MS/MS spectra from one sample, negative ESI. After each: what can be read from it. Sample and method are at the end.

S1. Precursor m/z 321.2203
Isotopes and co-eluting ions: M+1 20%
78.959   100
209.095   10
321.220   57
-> Ion C16H34O4P-, likely [M-H]- of C16H35O4P; structure open. Likely class: Organic phosphoric acids and derivatives. Retention 1.0 min. Collision energy 77.
Assigned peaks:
78.959 O3P-
209.095 C8H18O4P-
321.220 C16H34O4P- (precursor)
Candidates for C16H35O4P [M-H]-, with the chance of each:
hexadecyl dihydrogen phosphate, CCCCCCCCCCCCCCCCOP(=O)(O)O: 16%
Bis(2-ethylhexyl) phosphate, CCCCC(CC)COP(=O)(O)OCC(CC)CCCC: 13%
dioctyl hydrogen phosphate, CCCCCCCCOP(=O)(O)OCCCCCCCC: 3%
none of these: 68%

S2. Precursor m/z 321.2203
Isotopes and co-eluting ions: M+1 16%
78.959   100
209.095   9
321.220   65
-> Ion C16H34O4P-, likely [M-H]- of C16H35O4P; structure open. Likely class: Organic phosphoric acids and derivatives. Retention 0.7 min. Collision energy 77.
Assigned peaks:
78.959 O3P-
209.095 C8H18O4P-
321.220 C16H34O4P- (precursor)
Candidates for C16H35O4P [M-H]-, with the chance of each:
Bis(2-ethylhexyl) phosphate, CCCCC(CC)COP(=O)(O)OCC(CC)CCCC: 30%
dioctyl hydrogen phosphate, CCCCCCCCOP(=O)(O)OCCCCCCCC: 9%
bis(6-methylheptyl) hydrogen phosphate, CC(C)CCCCCOP(=O)(O)OCCCCCC(C)C: 6%
none of these: 55%

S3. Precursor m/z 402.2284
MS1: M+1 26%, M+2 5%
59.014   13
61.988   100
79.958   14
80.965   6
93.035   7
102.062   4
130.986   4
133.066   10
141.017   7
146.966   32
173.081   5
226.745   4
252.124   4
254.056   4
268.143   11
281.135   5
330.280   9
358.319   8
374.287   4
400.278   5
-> Fragments with one fitting formula: 93.035 C6H5O-, 59.014 C2H3O2-. No confident formula. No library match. Retention 0.6 min. Collision energy 77.

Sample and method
Organism or sample type: Mus musculus
Acquired on: Thermo orbitrap exploris 240
Sample: treatment: 13C-labelled BCAA (Leu, Ile, Val) tracer; material: differentiated brown adipocytes; genotype: control (empty vector); time: 24 h; chromatography: HILIC; ACQUITY UPLC BEH Amide (100 × 2.1mm, 1.7um); Cell
Dataset: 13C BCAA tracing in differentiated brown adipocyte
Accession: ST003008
